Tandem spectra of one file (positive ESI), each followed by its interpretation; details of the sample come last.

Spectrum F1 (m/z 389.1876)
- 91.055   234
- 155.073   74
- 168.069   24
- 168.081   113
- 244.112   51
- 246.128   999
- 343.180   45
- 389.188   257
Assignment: C24H25N2O3+; most likely C24H24N2O3 as [M+H]+. No structure assigned. Confidence 0.78. Retention 10.5 min.
Peak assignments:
91.055 C7H7+
168.081 C12H10N+
246.128 C18H16N+
343.180 C23H23N2O+ loss of CH2O2
389.188 C24H25N2O3+ (precursor)

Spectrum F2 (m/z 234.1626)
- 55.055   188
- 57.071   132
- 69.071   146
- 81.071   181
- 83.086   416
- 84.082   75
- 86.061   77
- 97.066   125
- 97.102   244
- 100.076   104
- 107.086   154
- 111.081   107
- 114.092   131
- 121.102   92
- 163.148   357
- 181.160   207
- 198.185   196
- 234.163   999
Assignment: [M+H]+ of C12H24ClNO; a weak lead is 12-chlorododecanamide, NC(=O)CCCCCCCCCCCCl or something close to it. Confidence 0.64. Retention 10.5 min.
Peak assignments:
55.055 C4H7+
57.071 C4H9+
69.071 C5H9+
81.071 C6H9+
83.086 C6H11+
84.082 C5H10N+
86.061 C4H8NO+
97.066 C6H9O+
97.102 C7H13+
100.076 C5H10NO+
107.086 C8H11+
111.081 C7H11O+
114.092 C6H12NO+
121.102 C9H13+
234.163 C12H25ClNO+ (precursor)
Ranked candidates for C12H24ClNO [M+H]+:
12-chlorododecanamide, NC(=O)CCCCCCCCCCCCl: 64%
something else: 36%

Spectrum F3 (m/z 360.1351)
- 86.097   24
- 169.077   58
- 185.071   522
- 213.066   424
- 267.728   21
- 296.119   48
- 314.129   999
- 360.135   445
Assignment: Likely O=C(NC(Cc1ccccc1)C(=O)O)c1nccc2c1[nH]c1ccccc12 (C21H17N3O3, [M+H]+). Class: Carboxylic acids and derivatives. Confidence 0.74. Retention 10.6 min.
Peak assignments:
169.077 C11H9N2+ (piece *c1nccc2c1[nH]c1ccccc12)
185.071 C11H9N2O+
213.066 C12H9N2O2+
296.119 C20H14N3+ loss of CH2O2 + H2O
314.129 C20H16N3O+ loss of CH2O2
360.135 C21H18N3O3+ (precursor)
Ranked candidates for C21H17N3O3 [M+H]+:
O=C(NC(Cc1ccccc1)C(=O)O)c1nccc2c1[nH]c1ccccc12: 74%
something else: 26%

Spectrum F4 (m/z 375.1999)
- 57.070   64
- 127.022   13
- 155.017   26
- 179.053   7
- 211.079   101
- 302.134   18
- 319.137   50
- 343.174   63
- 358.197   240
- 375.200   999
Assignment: C22H31O3S+; most likely C22H30O3S as [M+H]+. No structure assigned. Class: Benzene and substituted derivatives. Confidence 0.76. Retention 10.6 min.
Peak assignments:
57.070 C4H9+
127.022 C6H7OS+
155.017 C7H7O2S+
211.079 C11H15O2S+
319.137 C18H23O3S+ loss of C4H8
343.174 C21H27O2S+ loss of CH4O
358.197 C22H30O2S+•
375.200 C22H31O3S+ (precursor)
Ranked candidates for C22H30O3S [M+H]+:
Cc1cc(O)c(C(C)(C)C)cc1S(=O)c1cc(C(C)(C)C)c(O)cc1C: 36%
Cc1cc(S(=O)c2cc(C)c(O)c(C(C)(C)C)c2)cc(C(C)(C)C)c1O: 18%
something else: 46%

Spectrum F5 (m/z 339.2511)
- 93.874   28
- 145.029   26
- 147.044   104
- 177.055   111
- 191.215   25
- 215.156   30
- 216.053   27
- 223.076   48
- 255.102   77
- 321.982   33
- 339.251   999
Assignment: Best ion formula, uncertain: C18H36NaO4+. Retention 10.7 min.

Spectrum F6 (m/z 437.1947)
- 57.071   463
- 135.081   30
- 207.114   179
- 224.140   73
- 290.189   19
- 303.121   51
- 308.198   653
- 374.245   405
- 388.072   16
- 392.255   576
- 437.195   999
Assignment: Best ion formula, uncertain: C24H30NaO6+. This scan alone may not settle the call. Retention 10.7 min.

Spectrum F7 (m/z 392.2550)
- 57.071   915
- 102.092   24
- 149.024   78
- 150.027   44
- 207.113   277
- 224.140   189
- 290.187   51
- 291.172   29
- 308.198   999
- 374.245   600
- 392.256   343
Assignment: Best ion formula, uncertain: C21H34N3O4+. Confidence 0.75. Retention 10.8 min.
Peak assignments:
57.071 C4H9+
149.024 C8H5O3+
207.113 C11H15N2O2+
224.140 C11H18N3O2+
290.187 C16H24N3O2+
308.198 C16H26N3O3+ loss of C5H8O
374.245 C21H32N3O3+ loss of H2O
392.256 C21H34N3O4+ (precursor)

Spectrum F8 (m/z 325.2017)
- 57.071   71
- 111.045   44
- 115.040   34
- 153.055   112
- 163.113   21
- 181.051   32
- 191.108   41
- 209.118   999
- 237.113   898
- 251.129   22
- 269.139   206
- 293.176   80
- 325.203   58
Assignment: C18H29O5+; most likely C18H28O5 as [M+H]+. No structure assigned. Confidence 0.84. Retention 10.8 min.
Peak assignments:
57.071 C4H9+
111.045 C6H7O2+
153.055 C8H9O3+
191.108 C12H15O2+
209.118 C12H17O3+
237.113 C13H17O4+ loss of C5H12O
269.139 C14H21O5+ loss of C4H8
293.176 C17H25O4+ loss of CH4O
325.203 C18H29O5+ (precursor)

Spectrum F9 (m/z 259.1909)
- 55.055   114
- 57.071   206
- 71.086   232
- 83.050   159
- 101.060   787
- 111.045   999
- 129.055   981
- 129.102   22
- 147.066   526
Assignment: [M+H]+ of C14H26O4; probably Mono(2-ethylhexyl) adipate, CCCCC(CC)COC(=O)CCCCC(=O)O or a near isomer. Class: Fatty Acyls. Confidence 0.83. Retention 10.8 min.
Peak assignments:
55.055 C4H7+
57.071 C4H9+
71.086 C5H11+
83.050 C5H7O+
101.060 C5H9O2+
111.045 C6H7O2+
129.055 C6H9O3+
147.066 C6H11O4+
Ranked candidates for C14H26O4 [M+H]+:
Mono(2-ethylhexyl) adipate, CCCCC(CC)COC(=O)CCCCC(=O)O: 40%
Diisobutyl adipate, CC(C)COC(=O)CCCCC(=O)OCC(C)C: 4%
something else: 56%

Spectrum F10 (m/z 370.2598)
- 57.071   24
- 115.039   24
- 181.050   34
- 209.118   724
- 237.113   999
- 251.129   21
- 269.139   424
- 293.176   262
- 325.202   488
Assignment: Best ion formula, uncertain: C20H36NO5+. Confidence 0.60. Retention 10.8 min.
Peak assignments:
209.118 C12H17O3+
269.139 C14H21O5+
293.176 C17H25O4+ loss of C3H11NO
325.202 C18H29O5+ loss of C2H7N

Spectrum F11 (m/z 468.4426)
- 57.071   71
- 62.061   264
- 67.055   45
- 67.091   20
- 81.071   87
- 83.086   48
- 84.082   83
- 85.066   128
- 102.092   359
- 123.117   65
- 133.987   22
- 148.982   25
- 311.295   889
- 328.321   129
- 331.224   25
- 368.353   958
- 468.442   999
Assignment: [M+H]+ of C29H57NO3; probably CCCCCCCCCCCCCCCCCC(=O)OCCN1C(C)(C)CC(O)CC1(C)C or a near isomer. Class: Fatty Acyls. Confidence 0.72. Retention 11.0 min.
Peak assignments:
57.071 C4H9+
62.061 C2H8NO+
67.055 C5H7+
81.071 C6H9+
83.086 C6H11+
84.082 C5H10N+
85.066 C5H9O+
102.092 C5H12NO+
123.117 C9H15+
311.295 C20H39O2+
328.321 C20H42NO2+
368.353 C23H46NO2+
468.442 C29H58NO3+ (precursor)
Ranked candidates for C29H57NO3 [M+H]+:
CCCCCCCCCCCCCCCCCC(=O)OCCN1C(C)(C)CC(O)CC1(C)C: 72%
something else: 28%

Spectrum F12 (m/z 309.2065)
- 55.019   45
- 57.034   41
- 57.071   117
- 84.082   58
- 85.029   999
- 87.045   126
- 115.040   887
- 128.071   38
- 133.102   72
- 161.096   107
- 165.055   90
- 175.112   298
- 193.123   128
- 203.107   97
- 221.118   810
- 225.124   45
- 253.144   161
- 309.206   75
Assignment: C18H29O4+; most likely C18H28O4 as [M+H]+. No structure assigned. Confidence 0.84. Retention 11.0 min.
Peak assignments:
55.019 C3H3O+
57.034 C3H5O+
57.071 C4H9+
85.029 C4H5O2+
87.045 C4H7O2+
115.040 C5H7O3+
133.102 C10H13+
161.096 C11H13O+
165.055 C9H9O3+
175.112 C12H15O+
193.123 C12H17O2+
221.118 C13H17O3+ loss of C5H12O
253.144 C14H21O4+ loss of C4H8
309.206 C18H29O4+ (precursor)

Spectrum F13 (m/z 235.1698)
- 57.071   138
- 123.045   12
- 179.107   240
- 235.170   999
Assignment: Likely 3,5-Ditert-butyl-4-hydroxybenzaldehyde, CC(C)(C)c1cc(C=O)cc(C(C)(C)C)c1O (C15H22O2, [M+H]+). Confidence 0.88. Retention 11.1 min.
Peak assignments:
57.071 C4H9+ (piece *C(C)(C)C)
123.045 C7H7O2+
179.107 C11H15O2+ (piece *c1cc(C=O)cc(C(C)(C)C)c1O)
235.170 C15H23O2+ (precursor)
Ranked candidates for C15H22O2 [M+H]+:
3,5-Ditert-butyl-4-hydroxybenzaldehyde, CC(C)(C)c1cc(C=O)cc(C(C)(C)C)c1O: 88%
3,5-Di-tert-butylsalicylaldehyde, CC(C)(C)c1cc(C=O)c(O)c(C(C)(C)C)c1: 6%
something else: 6%

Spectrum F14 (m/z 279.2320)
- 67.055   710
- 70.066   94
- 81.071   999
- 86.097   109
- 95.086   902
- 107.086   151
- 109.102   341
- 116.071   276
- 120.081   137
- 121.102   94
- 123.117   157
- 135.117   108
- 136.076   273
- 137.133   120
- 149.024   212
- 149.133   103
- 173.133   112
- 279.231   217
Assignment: Fragments with one fitting formula: 149.133 C11H17+, 137.133 C10H17+, 135.117 C10H15+, 123.117 C9H15+, 121.102 C9H13+, 109.102 C8H13+, 107.086 C8H11+, 95.086 C7H11+, 86.097 C5H12N+, 81.071 C6H9+, 70.066 C4H8N+, 67.055 C5H7+. No formula scored well. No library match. Retention 11.1 min.

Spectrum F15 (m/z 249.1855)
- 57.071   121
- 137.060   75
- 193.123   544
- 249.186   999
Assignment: Likely 3',5'-Bis(tert-butyl)-4'-hydroxyacetophenone, CC(=O)c1cc(C(C)(C)C)c(O)c(C(C)(C)C)c1 (C16H24O2, [M+H]+). Confidence 0.76. Retention 11.1 min.
Peak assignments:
57.071 C4H9+ (piece *C(C)(C)C)
137.060 C8H9O2+
193.123 C12H17O2+ (piece *c1cc(C(C)=O)cc(C(C)(C)C)c1O)
249.186 C16H25O2+ (precursor)
Ranked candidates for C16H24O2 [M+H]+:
3',5'-Bis(tert-butyl)-4'-hydroxyacetophenone, CC(=O)c1cc(C(C)(C)C)c(O)c(C(C)(C)C)c1: 76%
1-(3,5-ditert-butyl-2-hydroxyphenyl)ethanone, CC(=O)c1cc(C(C)(C)C)cc(C(C)(C)C)c1O: 3%
7-tert-butyl-2,2,8-trimethyl-3,4-dihydrochromen-6-ol, Cc1c2c(cc(O)c1C(C)(C)C)CCC(C)(C)O2: 3%
something else: 18%

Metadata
Species: Bacteroides thetaiotaomicron
Acquired on: Q Exactive
Time: 24 h
Strain: VPI-5482
Method: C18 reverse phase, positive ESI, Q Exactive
Extract: methanol-water 1:1
Treatment: chemical mixture added
Project: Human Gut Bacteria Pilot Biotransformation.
Tags: biotransformation, hamburger
Repository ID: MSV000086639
